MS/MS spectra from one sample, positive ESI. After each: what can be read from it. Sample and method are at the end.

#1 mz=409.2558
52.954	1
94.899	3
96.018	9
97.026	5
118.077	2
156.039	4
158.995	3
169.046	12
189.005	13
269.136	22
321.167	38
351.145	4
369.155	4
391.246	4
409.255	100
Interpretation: Likely formula C21H38O6 ([M+Na]+, ion C21H38NaO6+). Retention time: 6.4 min.
Fragment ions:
  409.255 C21H38NaO6+ (precursor)
  391.246 C21H36NaO5+
  321.167 C16H26NaO5+
  269.136 C12H22NaO5+
  169.046 C6H10NaO4+
  97.026 C3H6NaO2+

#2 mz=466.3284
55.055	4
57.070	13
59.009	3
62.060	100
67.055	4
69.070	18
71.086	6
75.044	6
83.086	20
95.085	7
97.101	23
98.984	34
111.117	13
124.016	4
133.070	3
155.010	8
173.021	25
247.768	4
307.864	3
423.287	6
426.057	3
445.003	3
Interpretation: Likely formula C23H48NO6P ([M+H]+, ion C23H49NO6P+). Retention time: 6.4 min.
Fragment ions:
  423.287 C21H44O6P+
  173.021 C3H10O6P+
  155.010 C3H8O5P+
  111.117 C8H15+
  98.984 H4O4P+
  97.101 C7H13+
  95.085 C7H11+
  83.086 C6H11+
  75.044 C3H7O2+
  71.086 C5H11+
  69.070 C5H9+
  62.060 C2H8NO+
  57.070 C4H9+

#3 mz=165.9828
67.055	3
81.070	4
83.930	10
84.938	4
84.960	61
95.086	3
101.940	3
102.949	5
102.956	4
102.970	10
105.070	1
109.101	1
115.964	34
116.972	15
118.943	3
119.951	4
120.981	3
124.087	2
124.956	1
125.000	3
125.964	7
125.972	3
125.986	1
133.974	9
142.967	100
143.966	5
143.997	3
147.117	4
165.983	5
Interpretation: Reads as inorganic or metal-containing ion. Retention time: 6.4 min.

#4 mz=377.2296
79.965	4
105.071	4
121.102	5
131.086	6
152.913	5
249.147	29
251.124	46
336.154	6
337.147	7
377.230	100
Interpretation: Likely formula C20H34O5 ([M+Na]+, ion C20H34NaO5+). Retention time: 6.3 min.

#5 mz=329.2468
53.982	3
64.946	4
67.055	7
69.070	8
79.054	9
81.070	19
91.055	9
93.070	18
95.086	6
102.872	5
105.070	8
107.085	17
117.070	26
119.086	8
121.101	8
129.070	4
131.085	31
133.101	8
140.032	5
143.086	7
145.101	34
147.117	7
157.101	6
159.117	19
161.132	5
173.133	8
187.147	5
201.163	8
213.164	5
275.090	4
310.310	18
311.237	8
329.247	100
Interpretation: Probably FA 22:5;O, C22H34O3, as [M+H-H2O]+. Retention time: 6.4 min.
Fragment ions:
  329.247 C22H33O2+ (precursor)
  311.237 C22H31O+
  213.164 C16H21+
  201.163 C15H21+
  187.147 C14H19+
  173.133 C13H17+
  161.132 C12H17+
  159.117 C12H15+
  157.101 C12H13+
  147.117 C11H15+
  145.101 C11H13+
  143.086 C11H11+
  133.101 C10H13+
  131.085 C10H11+
  129.070 C10H9+
  121.101 C9H13+
  119.086 C9H11+
  117.070 C9H9+
  107.085 C8H11+
  105.070 C8H9+
  95.086 C7H11+
  93.070 C7H9+
  91.055 C7H7+
  81.070 C6H9+
  79.054 C6H7+
  69.070 C5H9+
  67.055 C5H7+

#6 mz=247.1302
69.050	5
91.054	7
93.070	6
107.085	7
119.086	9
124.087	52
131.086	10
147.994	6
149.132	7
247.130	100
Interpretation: Ion formula C13H20NaO3+; adduct and structure open. This ion alone may not settle the call. Retention time: 6.4 min.

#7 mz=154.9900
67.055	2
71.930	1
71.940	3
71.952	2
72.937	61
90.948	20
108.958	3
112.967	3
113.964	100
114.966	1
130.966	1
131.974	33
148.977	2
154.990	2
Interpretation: Reads as inorganic or metal-containing ion. Retention time: 6.3 min.

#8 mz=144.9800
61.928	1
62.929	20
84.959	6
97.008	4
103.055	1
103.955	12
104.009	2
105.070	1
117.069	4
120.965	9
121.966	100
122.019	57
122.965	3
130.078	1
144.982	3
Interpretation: Reads as inorganic or metal-containing ion. Retention time: 6.4 min.

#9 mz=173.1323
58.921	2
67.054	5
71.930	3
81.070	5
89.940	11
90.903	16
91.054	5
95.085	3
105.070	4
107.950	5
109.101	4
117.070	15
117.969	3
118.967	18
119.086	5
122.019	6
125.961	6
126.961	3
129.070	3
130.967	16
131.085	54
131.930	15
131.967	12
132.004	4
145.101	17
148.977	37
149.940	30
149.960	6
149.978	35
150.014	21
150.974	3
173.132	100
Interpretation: Ion formula C13H17+; adduct and structure open. A better scan would help confirm this. Much of the strong signal is not assigned to this ion. Retention time: 6.3 min.

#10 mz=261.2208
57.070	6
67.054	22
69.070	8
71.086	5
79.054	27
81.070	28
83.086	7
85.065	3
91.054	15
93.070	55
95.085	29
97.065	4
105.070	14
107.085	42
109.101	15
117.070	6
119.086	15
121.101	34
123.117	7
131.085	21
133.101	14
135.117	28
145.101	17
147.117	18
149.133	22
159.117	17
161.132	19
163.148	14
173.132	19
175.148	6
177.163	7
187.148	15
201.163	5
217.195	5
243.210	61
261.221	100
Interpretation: A weak lead: FA 18:3, C18H30O2, [M+H-H2O]+. Retention time: 6.3 min.
Fragment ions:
  261.221 C18H29O+ (precursor)
  243.210 C18H27+
  217.195 C16H25+
  201.163 C15H21+
  187.148 C14H19+
  177.163 C13H21+
  175.148 C13H19+
  173.132 C13H17+
  163.148 C12H19+
  161.132 C12H17+
  159.117 C12H15+
  149.133 C11H17+
  147.117 C11H15+
  145.101 C11H13+
  135.117 C10H15+
  133.101 C10H13+
  131.085 C10H11+
  123.117 C9H15+
  121.101 C9H13+
  119.086 C9H11+
  117.070 C9H9+
  109.101 C8H13+
  107.085 C8H11+
  105.070 C8H9+
  97.065 C6H9O+
  95.085 C7H11+
  93.070 C7H9+
  91.054 C7H7+
  85.065 C5H9O+
  83.086 C6H11+
  81.070 C6H9+
  79.054 C6H7+
  71.086 C5H11+
  69.070 C5H9+
  67.054 C5H7+
  57.070 C4H9+

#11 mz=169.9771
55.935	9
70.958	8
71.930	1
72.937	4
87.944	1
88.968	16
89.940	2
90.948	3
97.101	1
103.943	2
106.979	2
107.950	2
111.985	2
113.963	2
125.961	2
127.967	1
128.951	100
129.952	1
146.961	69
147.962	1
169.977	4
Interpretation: Reads as inorganic or metal-containing ion. Retention time: 6.4 min.

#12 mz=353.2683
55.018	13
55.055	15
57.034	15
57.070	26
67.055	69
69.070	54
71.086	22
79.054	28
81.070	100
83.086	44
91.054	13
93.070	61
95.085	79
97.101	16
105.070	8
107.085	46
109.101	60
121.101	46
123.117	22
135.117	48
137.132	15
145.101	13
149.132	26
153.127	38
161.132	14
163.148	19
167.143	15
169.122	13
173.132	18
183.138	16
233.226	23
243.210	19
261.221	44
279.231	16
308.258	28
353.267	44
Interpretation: A weak lead: MG 18:3, C21H36O4, [M+H]+. Retention time: 6.5 min.
Fragment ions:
  353.267 C21H37O4+ (precursor)
  279.231 C18H31O2+
  261.221 C18H29O+
  243.210 C18H27+
  233.226 C17H29+
  183.138 C11H19O2+
  173.132 C13H17+
  169.122 C10H17O2+
  167.143 C11H19O+
  163.148 C12H19+
  161.132 C12H17+
  153.127 C10H17O+
  149.132 C11H17+
  145.101 C11H13+
  137.132 C10H17+
  135.117 C10H15+
  123.117 C9H15+
  121.101 C9H13+
  109.101 C8H13+
  107.085 C8H11+
  105.070 C8H9+
  97.101 C7H13+
  95.085 C7H11+
  93.070 C7H9+
  91.054 C7H7+
  83.086 C6H11+
  81.070 C6H9+
  79.054 C6H7+
  71.086 C5H11+
  69.070 C5H9+
  67.055 C5H7+
  57.070 C4H9+
  57.034 C3H5O+
  55.055 C4H7+
  55.018 C3H3O+

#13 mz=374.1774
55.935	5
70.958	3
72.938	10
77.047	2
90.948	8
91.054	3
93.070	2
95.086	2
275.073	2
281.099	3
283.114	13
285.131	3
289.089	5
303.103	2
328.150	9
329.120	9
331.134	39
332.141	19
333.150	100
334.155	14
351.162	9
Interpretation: Reads as metal adduct ion. Retention time: 6.3 min.

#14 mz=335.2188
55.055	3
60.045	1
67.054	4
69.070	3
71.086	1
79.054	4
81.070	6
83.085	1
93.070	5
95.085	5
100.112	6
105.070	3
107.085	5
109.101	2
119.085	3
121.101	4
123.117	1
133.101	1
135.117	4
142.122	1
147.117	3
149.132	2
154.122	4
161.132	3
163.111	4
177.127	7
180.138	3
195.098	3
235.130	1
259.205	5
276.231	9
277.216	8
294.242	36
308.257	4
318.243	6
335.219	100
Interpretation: Ion formula probably C18H32NaO4+. Retention time: 6.4 min.

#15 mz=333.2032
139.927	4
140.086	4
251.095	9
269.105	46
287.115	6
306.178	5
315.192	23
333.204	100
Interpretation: Ion formula probably C18H30NaO4+. A better scan would help confirm this. Retention time: 6.4 min.

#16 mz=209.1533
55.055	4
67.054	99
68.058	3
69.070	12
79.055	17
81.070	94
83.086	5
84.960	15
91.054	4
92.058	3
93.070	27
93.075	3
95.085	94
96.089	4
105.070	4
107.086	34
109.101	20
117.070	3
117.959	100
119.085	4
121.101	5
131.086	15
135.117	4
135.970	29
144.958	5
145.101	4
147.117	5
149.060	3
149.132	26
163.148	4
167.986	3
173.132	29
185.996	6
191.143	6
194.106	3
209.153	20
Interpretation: Ion formula C13H21O2+; adduct and structure open. Retention time: 6.4 min.
Fragment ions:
  209.153 C13H21O2+ (precursor)
  191.143 C13H19O+
  173.132 C13H17+
  163.148 C12H19+
  149.132 C11H17+
  147.117 C11H15+
  131.086 C10H11+
  121.101 C9H13+
  109.101 C8H13+
  107.086 C8H11+
  95.085 C7H11+
  93.070 C7H9+
  91.054 C7H7+
  83.086 C6H11+
  81.070 C6H9+
  79.055 C6H7+
  69.070 C5H9+
  67.054 C5H7+

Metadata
Species: Mus musculus
Instrument: Q Exactive
Study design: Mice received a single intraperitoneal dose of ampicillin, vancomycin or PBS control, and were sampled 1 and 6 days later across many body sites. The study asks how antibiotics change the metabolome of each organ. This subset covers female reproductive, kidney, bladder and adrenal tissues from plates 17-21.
Material: uterus
Sex: female
Method: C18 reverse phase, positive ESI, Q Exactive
Extract: methanol-water (1:1)
Dataset: ABX 3D Mouse Plates 17-21
